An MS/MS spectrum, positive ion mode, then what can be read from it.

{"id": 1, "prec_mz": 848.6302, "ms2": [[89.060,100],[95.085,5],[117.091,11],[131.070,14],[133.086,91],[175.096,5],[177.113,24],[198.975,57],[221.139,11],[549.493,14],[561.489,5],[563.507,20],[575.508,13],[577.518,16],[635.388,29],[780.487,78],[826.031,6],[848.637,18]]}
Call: Reads as siloxane background ion. This scan alone may not settle the call. tR 12.9 min.

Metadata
Species: Burkholderia
MS platform: Orbitrap ID-X
Method: Orbitrap ID-X LC-MS/MS
Extract: XAD resin
Title: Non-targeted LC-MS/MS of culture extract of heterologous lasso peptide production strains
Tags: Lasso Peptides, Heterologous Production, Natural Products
